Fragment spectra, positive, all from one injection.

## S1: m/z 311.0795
strong (>30%): 156.075 [C6H10N3O2+] 108.043 [C6H6NO+] 156.009 [C6H6NO2S+]
medium (5-30%): 311.079 [precursor] 154.059 [C6H8N3O2+] 92.048 [C6H6N+] 245.101 [C12H13N4O2+ loss of H2O2S] 173.057 218.021 [C6H8N3O4S+ loss of C6H7N] 155.066 157.077 109.044
weak (<5%): 127.048 [C5H7N2O2+] 141.052 [C7H9O3+] 230.078 157.048 174.058
Result: Likely Sulfadimethoxine, COc1cc(NS(=O)(=O)c2ccc(N)cc2)nc(OC)n1 (C12H14N4O4S, [M+H]+). Confidence 0.79. tR 262 s.
Possible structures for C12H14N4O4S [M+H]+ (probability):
  Sulfadimethoxine, COc1cc(NS(=O)(=O)c2ccc(N)cc2)nc(OC)n1 (0.79)
  sulphamoprine, COc1cc(OC)nc(NS(=O)(=O)c2ccc(N)cc2)n1 (0.09)
  Sulfadoxine, COc1ncnc(NS(=O)(=O)c2ccc(N)cc2)c1OC (0.05)
  other (0.07)

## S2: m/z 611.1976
strong (>30%): 303.085 [C16H15O6+]
medium (5-30%): 304.088 153.016 [C7H5O4+] 301.069 [C16H13O6+] 177.053 [C10H9O3+] 195.027 [C9H7O5+]
weak (<5%): 263.053 [C13H11O6+] 85.028 [C4H5O2+] 129.053 [C6H9O3+] 179.032 305.090 219.027
Result: [M+H]+ of C28H34O15; a weak lead is Hesperidin, COc1ccc(C2CC(=O)c3c(O)cc(OC4OC(COC5OC(C)C(O)C(O)C5O)C(O)C(O)C4O)cc3O2)cc1O or something close to it. Confidence 0.52. tR 244 s.
Possible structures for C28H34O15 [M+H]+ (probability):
  Hesperidin, COc1ccc(C2CC(=O)c3c(O)cc(OC4OC(COC5OC(C)C(O)C(O)C5O)C(O)C(O)C4O)cc3O2)cc1O (0.52)
  Neohesperidin, COc1ccc(C2CC(=O)c3c(O)cc(OC4OC(CO)C(O)C(O)C4OC4OC(C)C(O)C(O)C4O)cc3O2)cc1O (0.15)
  other (0.33)

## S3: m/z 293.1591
strong (>30%): 163.038 [C9H7O3+]
medium (5-30%): 145.027 [C9H5O2+] 164.043 234.111 [C13H16NO3+ loss of CH5N3] 135.043 [C8H7O2+] 114.104
weak (<5%): 233.127 [C13H17N2O2+ loss of CH4N2O]
Result: [M+H]+ of C14H20N4O3; best candidate, uncertain: Caffeoylagmatine, NC(N)=NCCCCNC(=O)C=Cc1ccc(O)c(O)c1. Confidence 0.54. tR 106 s.
Possible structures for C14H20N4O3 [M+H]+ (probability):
  Caffeoylagmatine, NC(N)=NCCCCNC(=O)C=Cc1ccc(O)c(O)c1 (0.54)
  NCCCCN=C(N)NC(=O)C=Cc1ccc(O)c(O)c1 (0.04)
  other (0.42)

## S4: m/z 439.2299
strong (>30%): 439.230 [precursor]
medium (5-30%): 203.051 [C6H12NaO6+] 261.182 201.035 [C6H10NaO6+]
weak (<5%): 399.198 259.162 [C15H24NaO2+] 425.182 127.038 [C6H7O3+] 381.193 355.140 121.064 [C8H9O+] 137.130 373.152 277.176 260.167 158.993 137.021 437.201 219.012 [C7H7O8+] 357.192 145.046 [C4H10NaO4+] 285.091 289.056 87.008 [C3H3O3+] 95.084 274.107 355.176 177.002 [C5H5O7+] 159.023 397.179 [C18H30NaO8+ loss of C3H6] 262.187 426.185 105.017 [C3H5O4+] 374.167 421.217 [C21H34NaO7+ loss of H2O] 85.027 [C4H5O2+]
Result: Tentative composition C21H36NaO8+. Confidence 0.86. tR 249 s.

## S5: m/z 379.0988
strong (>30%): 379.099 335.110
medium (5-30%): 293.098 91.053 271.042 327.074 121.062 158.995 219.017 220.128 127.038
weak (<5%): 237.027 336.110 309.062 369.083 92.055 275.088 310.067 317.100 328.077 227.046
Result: Ion formula C16H20NaO9+; adduct and structure open. This scan alone may not settle the call. tR 213 s.

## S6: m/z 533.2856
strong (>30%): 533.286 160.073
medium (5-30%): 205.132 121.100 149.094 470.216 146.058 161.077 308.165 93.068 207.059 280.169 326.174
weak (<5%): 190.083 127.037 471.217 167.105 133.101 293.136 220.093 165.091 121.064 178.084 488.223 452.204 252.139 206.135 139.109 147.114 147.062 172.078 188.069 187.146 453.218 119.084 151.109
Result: Tentative formulas, best first: C28H41N2O8+, score 0.10. Low-mass fragments fit 121.100 C9H13+. tR 239 s.

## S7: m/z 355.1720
strong (>30%): 217.156 [C15H21O+]
medium (5-30%): 215.141 [C15H19O+] 249.128 147.078 111.078 218.160 145.099 [C11H13+] 133.100 [C10H13+] 187.147 [C14H19+] 119.085 [C9H11+] 321.152 173.130 [C13H17+] 177.125 [C12H17O+] 216.148 355.171 [precursor] 111.026 157.099 231.120 137.093 338.178 147.115 [C11H15+] 161.093 175.111 [C12H15O+] 159.116 [C12H15+] 175.147 [C13H19+] 125.039 173.094 [C12H13O+]
weak (<5%): 105.068 [C8H9+] 189.159 199.148 [C15H19+] 121.099 191.085 [C15H11+] 179.050 250.137 123.079 135.081
Result: Ion C16H28NaO7+, likely [M+Na]+ of C16H28O7; structure open. This scan alone may not settle the call. Confidence 0.88. tR 217 s.

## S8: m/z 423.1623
strong (>30%): 423.162 [precursor]
medium (5-30%): 177.053 [C10H9O3+]
weak (<5%): 121.064 [C8H9O+] 158.994
Result: Ion C19H28NaO9+, likely [M+Na]+ of C19H28O9; structure open. This ion alone may not settle the call. Confidence 0.71. tR 125 s.

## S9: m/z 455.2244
strong (>30%): 455.225 [precursor]
medium (5-30%): 203.052 277.176 275.162 [C15H24NaO3+] 207.097 413.177 [C18H30NaO9+ loss of C3H6] 127.038 [C6H7O3+]
weak (<5%): 453.211 201.036 279.195 [C17H27O3+] 414.178 371.162 [C16H28NaO8+ loss of C5H8O] 317.063 97.027 [C5H5O2+] 293.174 [C17H25O4+] 150.084
Result: Ion C21H36NaO9+, likely [M+Na]+ of C21H36O9; structure open. Confidence 0.90. tR 224 s.

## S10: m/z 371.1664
strong (>30%): 371.167 [precursor]
medium (5-30%): 369.152 185.041 177.050 [C8H10NaO3+] 207.097 [C10H16NaO3+] 203.050 [C6H12NaO6+]
Result: Ion C16H28NaO8+, likely [M+Na]+ of C16H28O8; structure open. Confidence 0.94. tR 183 s.

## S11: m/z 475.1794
strong (>30%): 431.188 [C18H32NaO10+ loss of CO2] 475.178 [precursor] 389.176
medium (5-30%): 432.193 227.126 [C12H19O4+] 473.230 390.182 433.193 413.180
weak (<5%): 429.174 371.171 255.115 413.129
Result: Ion C19H32NaO12+, likely [M+Na]+ of C19H32O12; structure open. Confidence 0.86. tR 180 s.

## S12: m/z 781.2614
strong (>30%): 153.074 [C5H13O5+] 175.058 [C7H11O5+]
medium (5-30%): 115.037 [C5H7O3+] 135.063 [C5H11O4+] 157.048 [C7H9O4+] 97.027 [C5H5O2+] 154.076 255.046 [C11H11O7+] 217.068 [C9H13O6+] 117.051 231.081 211.059 [C10H11O5+] 325.114 287.076 [C12H15O8+]
weak (<5%): 285.116 [C10H21O9+] 315.068 [C13H15O9+] 99.044 307.104 309.121 133.046 173.046 269.065 176.061 158.048 229.069 410.095 141.019 145.049 139.038 327.132 159.059
Result: Tentative composition C29H49O24+. Confidence 0.55. tR 26 s.

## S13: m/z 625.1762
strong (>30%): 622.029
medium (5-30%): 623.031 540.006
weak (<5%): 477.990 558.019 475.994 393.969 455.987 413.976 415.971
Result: Ion formula C28H33O16+; adduct and structure open. Much of the strong signal is not assigned to this ion. tR 208 s.

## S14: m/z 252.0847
strong (>30%): 120.079 [C8H10N+] 146.058 [C9H8NO+]
medium (5-30%): 103.053 [C8H7+] 118.062 [C8H8N+] 188.069 [C11H10NO2+ loss of CH2O2 + H2O] 128.047 [C9H6N+] 121.082 206.080 [C11H12NO3+ loss of CH2O2]
weak (<5%): 98.975 147.060 91.051 120.045
Result: [M+H]+ of C12H13NO5; best candidate, uncertain: n-carboxyacetyl-d-phenylalanine, O=C(O)CC(=O)NC(Cc1ccccc1)C(=O)O. Confidence 0.52. tR 193 s.
Possible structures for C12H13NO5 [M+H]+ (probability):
  n-carboxyacetyl-d-phenylalanine, O=C(O)CC(=O)NC(Cc1ccccc1)C(=O)O (0.52)
  other (0.48)

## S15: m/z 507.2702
strong (>30%): 207.063 [C11H11O4+] 175.037 [C10H7O3+]
medium (5-30%): 121.063 [C8H9O+] 351.108 160.073 [C10H10NO+] 147.041 [C9H7O2+] 208.067 176.040
weak (<5%): 507.266 [precursor] 138.088 [C8H12NO+] 119.047 505.254 127.035 369.118 122.065 202.082 177.047 151.087 270.143 435.054
Result: Tentative composition C26H39N2O8+. This ion alone may not settle the call. Confidence 0.52. tR 219 s.

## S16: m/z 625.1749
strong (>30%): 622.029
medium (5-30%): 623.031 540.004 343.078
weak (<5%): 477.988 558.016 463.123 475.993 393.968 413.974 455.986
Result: Ion formula C28H33O16+; adduct and structure open. Much of the strong signal is not assigned to this ion. tR 228 s.

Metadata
Source given for the study: food metagenome
Instrument: maXis
Run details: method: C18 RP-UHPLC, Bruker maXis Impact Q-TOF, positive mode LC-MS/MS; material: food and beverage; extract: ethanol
Project: Global Foodomics dataset 3500
